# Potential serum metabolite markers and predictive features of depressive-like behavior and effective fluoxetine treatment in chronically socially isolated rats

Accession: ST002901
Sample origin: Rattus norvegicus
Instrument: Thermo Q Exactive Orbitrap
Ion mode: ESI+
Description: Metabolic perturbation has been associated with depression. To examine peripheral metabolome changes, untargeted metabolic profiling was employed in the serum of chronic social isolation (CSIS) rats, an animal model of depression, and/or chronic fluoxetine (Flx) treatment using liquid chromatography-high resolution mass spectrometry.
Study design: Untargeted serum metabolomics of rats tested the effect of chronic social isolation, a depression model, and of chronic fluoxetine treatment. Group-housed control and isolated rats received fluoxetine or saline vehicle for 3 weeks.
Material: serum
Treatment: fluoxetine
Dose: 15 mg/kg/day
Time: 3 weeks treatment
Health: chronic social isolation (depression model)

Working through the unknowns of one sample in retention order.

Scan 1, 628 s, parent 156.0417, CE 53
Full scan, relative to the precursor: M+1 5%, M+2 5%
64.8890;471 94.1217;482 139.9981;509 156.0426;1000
Composition C5H11KNO2+; not identified further. A better scan would help confirm this.

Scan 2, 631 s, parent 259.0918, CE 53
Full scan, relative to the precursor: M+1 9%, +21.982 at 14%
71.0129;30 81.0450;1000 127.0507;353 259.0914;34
Tentatively Imidazoleacetic acid riboside, O=C(O)Cc1cn(C2OC(CO)C(O)C2O)cn1 or a related isomer (C10H14N2O6, [M+H]+). Confidence 0.51.
Possible structures for C10H14N2O6 [M+H]+ (probability): Imidazoleacetic acid riboside, O=C(O)Cc1cn(C2OC(CO)C(O)C2O)cn1 (41%); other (59%)
Peak assignments: 259.0914: C10H15N2O6+ precursor; 127.0507: C5H7N2O2+; 81.0450: C4H5N2+

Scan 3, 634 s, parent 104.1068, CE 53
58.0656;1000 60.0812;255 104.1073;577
Tentatively Choline, C[N+](C)(C)CCO or a related isomer (C5H14NO, [M]+). Confidence 0.62. The spectrum may be mixed.
Possible structures for C5H14NO [M]+ (probability): Choline, C[N+](C)(C)CCO (46%); other (54%)
Peak assignments: 104.1073: C5H14NO+ precursor; 60.0812: C3H10N+ loss of C2H4O; 58.0656: C3H8N+ loss of C2H6O

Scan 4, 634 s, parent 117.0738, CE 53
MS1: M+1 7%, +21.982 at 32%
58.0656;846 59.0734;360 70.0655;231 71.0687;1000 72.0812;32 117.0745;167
Composition C5H10NO2+; not identified further. The selected precursor is its M+1 isotope peak. Confidence 0.98.

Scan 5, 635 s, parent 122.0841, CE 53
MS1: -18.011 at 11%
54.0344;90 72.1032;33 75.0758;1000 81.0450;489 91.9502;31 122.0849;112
No formula scored well. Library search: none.

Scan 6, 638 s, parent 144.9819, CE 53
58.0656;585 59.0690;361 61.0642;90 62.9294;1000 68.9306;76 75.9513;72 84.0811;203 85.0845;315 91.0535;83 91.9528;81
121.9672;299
No formula scored well. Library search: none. The spectrum may be mixed.

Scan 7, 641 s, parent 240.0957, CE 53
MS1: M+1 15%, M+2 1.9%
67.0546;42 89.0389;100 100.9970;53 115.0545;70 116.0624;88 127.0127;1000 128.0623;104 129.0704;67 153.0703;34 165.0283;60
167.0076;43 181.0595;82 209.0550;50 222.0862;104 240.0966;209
Composition C13H17ClNO+; not identified further. The selected precursor is its M+2 isotope peak.

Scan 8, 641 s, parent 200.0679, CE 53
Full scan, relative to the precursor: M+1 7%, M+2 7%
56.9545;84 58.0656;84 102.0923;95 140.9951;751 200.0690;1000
Ion C7H15KNO3+, likely [M+K]+ of C7H15NO3; structure open. Likely class: Organonitrogen compounds. Another ion of the same compound would help confirm this. Confidence 0.76.
Peak assignments: 200.0690: C7H15KNO3+ precursor; 140.9951: C4H6KO3+ loss of C3H9N; 102.0923: C5H12NO+ loss of C2H3KO2; 58.0656: C3H8N+

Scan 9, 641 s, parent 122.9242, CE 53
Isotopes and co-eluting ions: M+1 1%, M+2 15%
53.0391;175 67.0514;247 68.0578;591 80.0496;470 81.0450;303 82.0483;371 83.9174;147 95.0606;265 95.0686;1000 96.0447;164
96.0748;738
No formula scored well. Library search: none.

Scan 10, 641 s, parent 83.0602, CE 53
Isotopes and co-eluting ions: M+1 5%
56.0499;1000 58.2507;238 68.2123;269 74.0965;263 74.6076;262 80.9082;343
Ion C4H7N2+, likely [M+H]+ of C4H6N2; structure open. Much of the strong signal is not assigned to this ion.

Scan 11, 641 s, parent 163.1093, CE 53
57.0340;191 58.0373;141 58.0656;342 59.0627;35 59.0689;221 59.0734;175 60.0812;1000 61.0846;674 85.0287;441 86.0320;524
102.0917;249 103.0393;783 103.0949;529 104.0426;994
No formula scored well. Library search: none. The spectrum may be mixed.

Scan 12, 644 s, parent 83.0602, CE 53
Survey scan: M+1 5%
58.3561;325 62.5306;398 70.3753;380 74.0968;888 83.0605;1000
Composition C4H7N2+; not identified further. A better scan would help confirm this. Much of the strong signal is not assigned to this ion.

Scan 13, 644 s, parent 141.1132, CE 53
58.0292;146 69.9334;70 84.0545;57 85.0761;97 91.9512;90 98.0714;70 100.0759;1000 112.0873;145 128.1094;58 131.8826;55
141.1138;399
Composition C6H13N4+; not identified further. Much of the strong signal is not assigned to this ion. The spectrum may be mixed.

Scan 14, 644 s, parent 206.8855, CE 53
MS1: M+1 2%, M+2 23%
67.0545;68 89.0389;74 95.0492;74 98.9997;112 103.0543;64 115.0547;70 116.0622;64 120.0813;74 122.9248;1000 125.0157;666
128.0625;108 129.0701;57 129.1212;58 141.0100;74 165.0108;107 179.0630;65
No formula scored well. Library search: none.

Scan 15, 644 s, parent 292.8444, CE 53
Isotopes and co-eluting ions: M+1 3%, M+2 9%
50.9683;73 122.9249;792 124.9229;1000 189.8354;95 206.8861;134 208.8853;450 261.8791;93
Likely inorganic or metal-containing ion. Confidence 0.80.

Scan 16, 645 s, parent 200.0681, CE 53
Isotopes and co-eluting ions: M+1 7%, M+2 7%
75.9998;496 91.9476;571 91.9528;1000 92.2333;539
Composition C7H15KNO3+; not identified further. Another ion of the same compound would help confirm this. Much of the strong signal is not assigned to this ion.

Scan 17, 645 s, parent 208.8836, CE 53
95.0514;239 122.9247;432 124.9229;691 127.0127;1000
Likely inorganic or metal-containing ion. Confidence 0.80.

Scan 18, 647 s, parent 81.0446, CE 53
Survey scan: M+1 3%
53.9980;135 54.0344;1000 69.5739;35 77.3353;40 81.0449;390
Ion C4H5N2+, likely [M+H]+ of C4H4N2; structure open. Confidence 0.88.
Possible structures for C4H4N2 [M+H]+ (probability): Pyrimidine, c1cncnc1 (29%); Pyridazine, c1ccnnc1 (7%); Pyrazine, c1cnccn1 (7%); other (57%)
Peak assignments: 81.0449: C4H5N2+ precursor; 54.0344: C3H4N+ loss of HCN

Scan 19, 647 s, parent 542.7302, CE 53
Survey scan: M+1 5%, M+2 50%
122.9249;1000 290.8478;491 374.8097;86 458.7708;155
Likely inorganic or metal-containing ion. Confidence 0.80.
